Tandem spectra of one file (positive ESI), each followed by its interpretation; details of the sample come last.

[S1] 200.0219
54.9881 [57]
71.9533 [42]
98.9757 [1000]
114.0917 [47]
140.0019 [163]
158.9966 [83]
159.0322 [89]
Reads as calcium adduct ion (CaC6H10NO4+). Estimated probability 0.80. Eluted at 15.7 min.

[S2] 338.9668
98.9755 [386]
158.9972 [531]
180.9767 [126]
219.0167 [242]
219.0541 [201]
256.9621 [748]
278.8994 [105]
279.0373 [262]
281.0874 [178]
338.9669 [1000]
Likely inorganic or metal-containing ion. Estimated probability 0.80. Eluted at 15.5 min.

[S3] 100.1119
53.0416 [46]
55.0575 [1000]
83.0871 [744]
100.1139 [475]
The ion is C6H14N+. Eluted at 9.2 min.

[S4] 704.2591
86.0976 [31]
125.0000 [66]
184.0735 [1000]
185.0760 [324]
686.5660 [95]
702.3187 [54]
Formula candidates: C36H42F3NO8P+ (77% of fragment height). The first would be C36H41F3NO8P as [M+H]+. Assuming C36H42F3NO8P+: main product ions: 184.0735 C5H15NO4P+, 125.0000 C2H6O4P+. Eluted at 5.9 min.

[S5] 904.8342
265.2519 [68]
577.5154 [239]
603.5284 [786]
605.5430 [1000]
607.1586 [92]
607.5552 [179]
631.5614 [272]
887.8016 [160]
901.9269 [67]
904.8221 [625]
Tentative composition C57H110NO6+. Another ion of the same compound would help confirm this. Eluted at 10.9 min.

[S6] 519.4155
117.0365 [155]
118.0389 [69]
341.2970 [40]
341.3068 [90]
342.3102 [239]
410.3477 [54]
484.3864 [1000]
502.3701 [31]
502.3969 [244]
Tentative composition C31H55N2O4+. Much of the strong signal is not assigned to this ion. Eluted at 5.8 min.

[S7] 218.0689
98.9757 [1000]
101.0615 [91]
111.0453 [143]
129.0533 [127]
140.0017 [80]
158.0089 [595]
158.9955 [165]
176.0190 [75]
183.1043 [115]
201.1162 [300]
Reads as calcium adduct ion (CaC5H17NO4Na+). Estimated probability 0.55. Eluted at 5.2 min.

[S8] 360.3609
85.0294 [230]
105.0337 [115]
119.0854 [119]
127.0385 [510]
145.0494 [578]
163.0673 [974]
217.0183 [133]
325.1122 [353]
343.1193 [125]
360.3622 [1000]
By mass alone: 119.0854 C9H11+, 85.0294 C4H5O2+. Eluted at 14.1 min.

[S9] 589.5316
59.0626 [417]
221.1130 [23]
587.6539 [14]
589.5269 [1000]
The ion is C37H69N2O3+. Another ion of the same compound would help confirm this. Eluted at 8.2 min.

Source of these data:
Organism or sample type: Homo sapiens
Clinical group: healthy control
Material: fasted plasma
Method: positive mode QTOF
Title: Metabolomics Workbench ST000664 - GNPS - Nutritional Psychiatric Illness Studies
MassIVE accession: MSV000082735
